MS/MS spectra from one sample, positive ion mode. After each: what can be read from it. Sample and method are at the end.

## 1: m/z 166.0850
166.0855 (I=865) [C9H12NO2+ precursor] | 149.0536 (I=58) | 121.0819 (I=46) | 120.9792 (I=94) | 120.0806 (I=1000) [C8H10N+ (loss of CH2O2)]
Interpretation: Composition C9H12NO2+; not identified further. Confidence 0.95. Eluted at 0.8 min.
Possible structures (probability): Cinnamic acid, O=C(O)C=Cc1ccccc1 as [M+NH4]+ (0.30); Phenylalanine, NC(Cc1ccccc1)C(=O)O as [M+H]+ (0.03); something else (0.67)

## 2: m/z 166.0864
166.0864 (I=1000) [C9H12NO2+ precursor] | 162.0053 (I=81) | 149.0561 (I=78) | 123.0823 (I=132) | 121.0840 (I=110) | 120.9738 (I=124) | 120.0803 (I=826) [C8H10N+ (loss of CH2O2)]
Interpretation: Best ion formula, uncertain: C9H12NO2+. This scan alone may not settle the call. Confidence 0.80. Eluted at 0.8 min.
Possible structures (probability): Cinnamic acid, O=C(O)C=Cc1ccccc1 as [M+NH4]+ (0.30); Phenylalanine, NC(Cc1ccccc1)C(=O)O as [M+H]+ (0.03); something else (0.67)

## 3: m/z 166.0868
166.0872 (I=1000) [C9H12NO2+ precursor] | 162.0083 (I=73) | 149.0645 (I=94) | 124.0874 (I=55) | 121.0911 (I=48) | 120.0802 (I=586) [C8H10N+ (loss of CH2O2)] | 103.0488 (I=60) | 84.9578 (I=71)
Interpretation: Best ion formula, uncertain: C9H12NO2+. This scan alone may not settle the call. Confidence 0.83. Eluted at 0.8 min.
Possible structures (probability): Cinnamic acid, O=C(O)C=Cc1ccccc1 as [M+NH4]+ (0.30); Phenylalanine, NC(Cc1ccccc1)C(=O)O as [M+H]+ (0.03); something else (0.67)

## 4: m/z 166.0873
166.0851 (I=815) [C9H12NO2+ precursor] | 162.0080 (I=143) | 149.0591 (I=105) [C9H9O2+ (loss of NH3)] | 129.9771 (I=83) | 125.9851 (I=58) | 120.0802 (I=1000) [C8H10N+ phenylalanine immonium] | 84.9592 (I=150) | 81.0325 (I=55) [C5H5O+ (loss of C4H7NO)]
Interpretation: Likely Phenylalanine, NC(Cc1ccccc1)C(=O)O (C9H11NO2, [M+H]+). Class: Carboxylic acids and derivatives. Confidence 0.88. Eluted at 0.9 min.
Possible structures for C9H11NO2 [M+H]+ (probability): Phenylalanine, NC(Cc1ccccc1)C(=O)O (0.88); something else (0.12)

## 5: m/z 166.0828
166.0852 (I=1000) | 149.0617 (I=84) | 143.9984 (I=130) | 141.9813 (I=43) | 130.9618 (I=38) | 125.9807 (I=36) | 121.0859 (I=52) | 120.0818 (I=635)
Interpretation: Best ion formula, uncertain: C7H13NNaO2+. This scan alone may not settle the call. Eluted at 0.9 min.

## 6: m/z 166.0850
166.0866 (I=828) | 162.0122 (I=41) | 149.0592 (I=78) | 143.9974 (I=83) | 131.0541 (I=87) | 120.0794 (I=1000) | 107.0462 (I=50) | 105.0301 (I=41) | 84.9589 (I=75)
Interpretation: Best ion formula, uncertain: C9H12NO2+. This scan alone may not settle the call. Eluted at 0.9 min.

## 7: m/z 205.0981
205.0987 (I=344) [C11H13N2O2+ precursor] | 202.0177 (I=41) | 188.0703 (I=1000) [C11H10NO2+ (loss of NH3)] | 159.0904 (I=106) [C10H11N2+ tryptophan immonium] | 146.0562 (I=72)
Interpretation: Likely Tryptophan, NC(Cc1c[nH]c2ccccc12)C(=O)O (C11H12N2O2, [M+H]+). Class: Indoles and derivatives. Confidence 0.77. Eluted at 1.8 min.
Possible structures for C11H12N2O2 [M+H]+ (probability): Tryptophan, NC(Cc1c[nH]c2ccccc12)C(=O)O (0.77); something else (0.23)

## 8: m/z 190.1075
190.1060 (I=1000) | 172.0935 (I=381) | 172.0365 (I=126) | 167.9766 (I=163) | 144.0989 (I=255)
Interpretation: Composition C8H16NO4+; not identified further. Eluted at 2.2 min.

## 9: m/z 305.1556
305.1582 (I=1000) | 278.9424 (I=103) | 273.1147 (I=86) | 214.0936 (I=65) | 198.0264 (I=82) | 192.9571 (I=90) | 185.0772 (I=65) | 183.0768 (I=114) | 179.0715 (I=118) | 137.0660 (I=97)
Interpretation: Best ion formula, uncertain: C12H26NaO7+. Another ion of the same compound would help confirm this. Eluted at 2.3 min.

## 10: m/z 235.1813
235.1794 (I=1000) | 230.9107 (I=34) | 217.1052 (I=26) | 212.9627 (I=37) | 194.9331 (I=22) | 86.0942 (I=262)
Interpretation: Best ion formula, uncertain: C14H23N2O+. Eluted at 2.5 min.

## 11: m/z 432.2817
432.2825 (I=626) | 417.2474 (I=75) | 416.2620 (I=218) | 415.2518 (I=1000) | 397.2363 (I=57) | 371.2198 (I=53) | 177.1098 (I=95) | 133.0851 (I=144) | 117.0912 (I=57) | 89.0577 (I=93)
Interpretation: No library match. No formula scored well. Eluted at 2.7 min.

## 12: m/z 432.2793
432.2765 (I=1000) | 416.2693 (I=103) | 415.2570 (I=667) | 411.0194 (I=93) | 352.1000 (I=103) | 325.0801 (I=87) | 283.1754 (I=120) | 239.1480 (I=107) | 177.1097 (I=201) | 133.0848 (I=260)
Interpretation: Best ion formula, uncertain: C18H42NO10+. Another ion of the same compound would help confirm this. Eluted at 2.7 min.

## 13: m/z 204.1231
204.1236 (I=468) [C9H18NO4+ precursor] | 186.1070 (I=149) | 173.0662 (I=165) | 159.1230 (I=154) | 158.1162 (I=1000) [C8H16NO2+ (loss of CH2O2)] | 86.0989 (I=120)
Interpretation: Composition C9H18NO4+; not identified further. Class: Carboxylic acids and derivatives. This scan alone may not settle the call. Confidence 0.96. Eluted at 2.8 min.

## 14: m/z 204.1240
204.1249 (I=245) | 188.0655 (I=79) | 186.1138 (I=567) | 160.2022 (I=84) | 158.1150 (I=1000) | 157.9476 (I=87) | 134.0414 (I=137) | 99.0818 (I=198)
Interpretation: Composition C9H18NO4+; not identified further. This scan alone may not settle the call. Eluted at 2.8 min.

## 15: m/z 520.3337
520.3359 (I=1000) [C22H50NO12+ precursor] | 505.3251 (I=46) | 504.3001 (I=125) [C21H46NO12+ (loss of CH4)] | 503.3091 (I=618) [C22H47O12+ (loss of NH3)] | 498.4975 (I=52) | 246.9279 (I=49) | 225.1685 (I=46) | 221.1365 (I=67) [C10H21O5+] | 177.1103 (I=124) | 133.0876 (I=170)
Interpretation: Composition C22H50NO12+; not identified further. Class: Organooxygen compounds. This scan alone may not settle the call. Confidence 0.98. Eluted at 2.9 min.

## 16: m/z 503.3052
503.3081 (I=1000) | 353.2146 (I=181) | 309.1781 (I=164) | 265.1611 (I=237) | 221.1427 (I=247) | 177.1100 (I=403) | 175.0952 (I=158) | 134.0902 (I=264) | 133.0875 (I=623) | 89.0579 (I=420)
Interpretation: Composition C22H47O12+; not identified further. Much of the strong signal is not assigned to this ion. Eluted at 2.9 min.

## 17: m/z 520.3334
520.3320 (I=1000) [C22H50NO12+ precursor] | 504.3093 (I=157) | 503.3039 (I=654) [C22H47O12+ (loss of NH3)] | 459.9932 (I=111) | 353.2087 (I=94) | 219.1038 (I=131) [C16H13N+•] | 177.1138 (I=131) [C11H15NO+•] | 134.0884 (I=127) | 133.0824 (I=122) | 89.0601 (I=175) [C4H9O2+]
Interpretation: Composition C22H50NO12+; not identified further. Class: Organooxygen compounds. This scan alone may not settle the call. Confidence 0.97. Eluted at 2.9 min.

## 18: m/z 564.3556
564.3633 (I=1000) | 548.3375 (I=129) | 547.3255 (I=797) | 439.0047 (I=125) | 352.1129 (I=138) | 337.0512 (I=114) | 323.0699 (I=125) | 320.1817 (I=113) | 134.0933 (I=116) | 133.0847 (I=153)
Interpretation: Composition C24H54NO13+; not identified further. This scan alone may not settle the call. Eluted at 3.0 min.

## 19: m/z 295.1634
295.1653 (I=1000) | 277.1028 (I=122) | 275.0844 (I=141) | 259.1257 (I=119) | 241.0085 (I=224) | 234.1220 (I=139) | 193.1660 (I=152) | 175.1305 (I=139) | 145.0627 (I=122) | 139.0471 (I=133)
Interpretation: Best ion formula, uncertain: C15H23N2O4+. This scan alone may not settle the call. Much of the strong signal is not assigned to this ion. Eluted at 3.0 min.

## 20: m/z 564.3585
564.3622 (I=1000) [C24H54NO13+ precursor] | 549.3492 (I=87) | 548.3334 (I=194) | 547.3321 (I=374) [C24H51O13+ (loss of NH3)] | 221.1367 (I=98) [C10H21O5+ (piece *CCOCCOCCOCCOCCO)] | 180.0719 (I=52) | 177.1113 (I=74) [C8H17O4+ (piece *CCOCCOCCOCCO)] | 133.0846 (I=65) [C6H13O3+ (piece *CCOCCOCCO)] | 107.0679 (I=68) | 89.0589 (I=87) [C4H9O2+ (piece *CCOCCO)]
Interpretation: Likely dodecaethylene glycol, OCCOCCOCCOCCOCCOCCOCCOCCOCCOCCOCCOCCO (C24H50O13, [M+NH4]+). Class: Organooxygen compounds. Confidence 0.79. Eluted at 3.0 min.
Possible structures for C24H50O13 [M+NH4]+ (probability): dodecaethylene glycol, OCCOCCOCCOCCOCCOCCOCCOCCOCCOCCOCCOCCO (0.79); something else (0.21)

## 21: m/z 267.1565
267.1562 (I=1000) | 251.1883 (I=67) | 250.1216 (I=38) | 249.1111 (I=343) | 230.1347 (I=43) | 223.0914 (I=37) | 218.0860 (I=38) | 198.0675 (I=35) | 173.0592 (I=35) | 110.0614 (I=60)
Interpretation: Composition C13H24NaO4+; not identified further. This scan alone may not settle the call. Eluted at 3.1 min.

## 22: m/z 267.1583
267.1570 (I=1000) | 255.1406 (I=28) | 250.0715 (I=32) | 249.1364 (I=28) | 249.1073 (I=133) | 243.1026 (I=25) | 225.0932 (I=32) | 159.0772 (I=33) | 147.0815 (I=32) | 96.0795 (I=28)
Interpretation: Composition C15H23O4+; not identified further. This scan alone may not settle the call. Eluted at 3.1 min.

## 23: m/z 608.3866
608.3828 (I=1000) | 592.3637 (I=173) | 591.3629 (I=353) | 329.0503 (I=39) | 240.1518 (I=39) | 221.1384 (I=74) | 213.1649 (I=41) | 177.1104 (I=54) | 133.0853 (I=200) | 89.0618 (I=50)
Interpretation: Best ion formula, uncertain: C26H58NO14+. Eluted at 3.1 min.

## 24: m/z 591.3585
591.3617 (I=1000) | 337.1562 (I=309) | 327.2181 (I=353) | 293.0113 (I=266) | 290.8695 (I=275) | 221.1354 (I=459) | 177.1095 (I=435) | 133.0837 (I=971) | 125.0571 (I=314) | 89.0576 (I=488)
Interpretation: Best ion formula, uncertain: C26H55O14+. Much of the strong signal is not assigned to this ion. Eluted at 3.1 min.

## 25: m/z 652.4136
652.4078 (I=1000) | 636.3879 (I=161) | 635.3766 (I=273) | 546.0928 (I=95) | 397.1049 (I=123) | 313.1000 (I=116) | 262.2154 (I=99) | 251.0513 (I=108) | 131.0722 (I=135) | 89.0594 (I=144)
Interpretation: Best ion formula, uncertain: C28H62NO15+. This scan alone may not settle the call. Eluted at 3.1 min.

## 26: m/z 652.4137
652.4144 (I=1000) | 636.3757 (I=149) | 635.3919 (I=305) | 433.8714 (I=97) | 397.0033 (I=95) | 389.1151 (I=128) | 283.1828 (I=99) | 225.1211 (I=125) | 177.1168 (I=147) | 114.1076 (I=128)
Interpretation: Composition C28H62NO15+; not identified further. This scan alone may not settle the call. Eluted at 3.2 min.

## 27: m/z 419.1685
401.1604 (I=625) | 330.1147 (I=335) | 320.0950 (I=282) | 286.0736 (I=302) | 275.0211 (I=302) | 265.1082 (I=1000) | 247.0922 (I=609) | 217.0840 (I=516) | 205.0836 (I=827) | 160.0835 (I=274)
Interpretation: Composition C22H27O8+; not identified further. This scan alone may not settle the call. Much of the strong signal is not assigned to this ion. Eluted at 3.2 min.

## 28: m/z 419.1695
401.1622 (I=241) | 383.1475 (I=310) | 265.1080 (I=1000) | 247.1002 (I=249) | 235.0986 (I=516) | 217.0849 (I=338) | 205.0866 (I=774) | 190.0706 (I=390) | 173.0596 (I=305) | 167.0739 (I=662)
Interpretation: [M+H]+ of C22H26O8; best candidate, uncertain: syringaresinol, COc1cc(C2OCC3C(c4cc(OC)c(O)c(OC)c4)OCC23)cc(OC)c1O. Eluted at 3.2 min.

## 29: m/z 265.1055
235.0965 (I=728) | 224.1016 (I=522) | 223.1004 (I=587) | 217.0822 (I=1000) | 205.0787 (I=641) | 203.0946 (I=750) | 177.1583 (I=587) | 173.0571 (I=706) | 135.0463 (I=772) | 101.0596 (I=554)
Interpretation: Composition C14H17O5+; not identified further. This scan alone may not settle the call. Much of the strong signal is not assigned to this ion. Eluted at 3.2 min.

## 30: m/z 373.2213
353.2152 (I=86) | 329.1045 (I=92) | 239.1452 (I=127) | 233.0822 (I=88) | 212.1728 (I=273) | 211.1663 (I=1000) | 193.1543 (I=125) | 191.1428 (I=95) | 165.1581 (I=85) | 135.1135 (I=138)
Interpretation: Likely formula C19H32O7 ([M+H]+, ion C19H33O7+). Much of the strong signal is not assigned to this ion. Eluted at 3.3 min.

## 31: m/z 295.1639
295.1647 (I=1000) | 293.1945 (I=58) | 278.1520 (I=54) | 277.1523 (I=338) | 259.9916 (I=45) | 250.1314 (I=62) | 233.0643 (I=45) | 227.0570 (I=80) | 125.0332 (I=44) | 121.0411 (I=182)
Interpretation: Best ion formula, uncertain: C15H23N2O4+. This scan alone may not settle the call. Eluted at 3.3 min.

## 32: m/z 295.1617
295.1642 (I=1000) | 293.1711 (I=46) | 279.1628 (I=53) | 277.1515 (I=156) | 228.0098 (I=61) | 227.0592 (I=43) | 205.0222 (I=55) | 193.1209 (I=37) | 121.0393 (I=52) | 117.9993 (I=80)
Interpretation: Best ion formula, uncertain: C13H24N2NaO4+. This scan alone may not settle the call. Eluted at 3.3 min.

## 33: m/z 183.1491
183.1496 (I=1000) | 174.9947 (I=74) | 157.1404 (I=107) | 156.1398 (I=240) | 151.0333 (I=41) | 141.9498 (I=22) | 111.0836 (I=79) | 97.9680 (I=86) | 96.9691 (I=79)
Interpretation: Best ion formula, uncertain: C10H19N2O+. Eluted at 3.4 min.

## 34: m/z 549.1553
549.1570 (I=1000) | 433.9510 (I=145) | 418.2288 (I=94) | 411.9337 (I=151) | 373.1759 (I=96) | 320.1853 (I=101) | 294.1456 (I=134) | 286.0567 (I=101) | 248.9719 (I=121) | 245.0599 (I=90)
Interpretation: Best ion formula, uncertain: C24H30NaO13+. This scan alone may not settle the call. Eluted at 3.4 min.

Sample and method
Source: Homo sapiens
Acquired on: maXis
Preparation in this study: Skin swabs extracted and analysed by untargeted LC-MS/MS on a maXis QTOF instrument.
Run details: material: skin swab; clinical group: healthy
Study: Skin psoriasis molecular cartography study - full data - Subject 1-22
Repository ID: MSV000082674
